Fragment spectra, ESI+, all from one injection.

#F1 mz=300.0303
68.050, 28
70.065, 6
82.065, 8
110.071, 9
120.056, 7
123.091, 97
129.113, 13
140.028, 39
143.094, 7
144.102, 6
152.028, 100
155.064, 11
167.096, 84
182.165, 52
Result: By mass alone: 110.071 C5H8N3+, 82.065 C5H8N+, 68.050 C4H6N+. Formula: undetermined. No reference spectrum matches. Retention 1.4 min.

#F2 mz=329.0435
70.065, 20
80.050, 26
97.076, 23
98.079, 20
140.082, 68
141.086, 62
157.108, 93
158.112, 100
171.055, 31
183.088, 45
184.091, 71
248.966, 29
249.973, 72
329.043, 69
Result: Best ion formula, uncertain: C11H15BrN5O2+. What was isolated is the M+1 isotope of that ion. Retention 1.4 min.

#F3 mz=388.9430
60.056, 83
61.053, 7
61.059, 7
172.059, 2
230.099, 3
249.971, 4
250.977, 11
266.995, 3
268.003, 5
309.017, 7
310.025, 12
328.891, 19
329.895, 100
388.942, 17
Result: Ion formula C11H12Br2N5O+; adduct and structure open. What was isolated is the M+1 isotope of that ion. Retention 1.4 min.

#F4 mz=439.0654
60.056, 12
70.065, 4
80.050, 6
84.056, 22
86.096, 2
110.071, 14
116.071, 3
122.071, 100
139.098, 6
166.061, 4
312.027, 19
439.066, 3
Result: By mass alone: 122.071 C6H8N3+, 110.071 C5H8N3+, 84.056 C3H6N3+. Formula: undetermined. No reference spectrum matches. Retention 1.3 min.

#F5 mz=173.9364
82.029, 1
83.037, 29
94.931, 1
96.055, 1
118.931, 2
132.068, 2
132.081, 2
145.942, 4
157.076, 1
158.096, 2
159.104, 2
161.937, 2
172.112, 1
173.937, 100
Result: Mass differences fit CO to 145.942. Formula: undetermined. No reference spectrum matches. Retention 1.4 min.

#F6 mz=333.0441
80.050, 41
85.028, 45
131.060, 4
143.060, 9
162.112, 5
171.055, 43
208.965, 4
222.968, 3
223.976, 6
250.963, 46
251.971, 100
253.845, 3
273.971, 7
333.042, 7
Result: By mass alone: 85.028 C4H5O2+, 80.050 C5H6N+. Formula: undetermined. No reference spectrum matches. Retention 1.4 min.

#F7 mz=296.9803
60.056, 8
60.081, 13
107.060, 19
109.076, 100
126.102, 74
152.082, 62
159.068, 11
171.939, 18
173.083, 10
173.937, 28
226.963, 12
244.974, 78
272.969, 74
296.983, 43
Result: By mass alone: 60.081 C3H10N+. Formula: undetermined. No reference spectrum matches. Retention 1.3 min.

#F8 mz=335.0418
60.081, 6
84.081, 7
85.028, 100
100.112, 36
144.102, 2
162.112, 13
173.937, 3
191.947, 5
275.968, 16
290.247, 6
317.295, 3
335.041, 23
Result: Mass differences fit C3H9N to 275.968. By mass alone: 100.112 C6H14N+, 85.028 C4H5O2+, 84.081 C5H10N+. Possible markers: 85.028 (the acylcarnitine marker). Formula candidates: C6H16N4O8PS+ (score 0.11, explains 71%). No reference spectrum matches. Retention 1.4 min.

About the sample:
Source given for the study: environmental samples
Instrument: Q Exactive
Study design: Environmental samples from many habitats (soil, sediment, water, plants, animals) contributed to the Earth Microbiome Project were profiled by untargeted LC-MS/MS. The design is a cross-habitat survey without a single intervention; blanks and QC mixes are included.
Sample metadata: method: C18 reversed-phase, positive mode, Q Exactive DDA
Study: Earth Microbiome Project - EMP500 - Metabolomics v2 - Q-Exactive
Keywords: Earth Microbiome Project, Sequencing, Soil, Sediment, Animal, Water
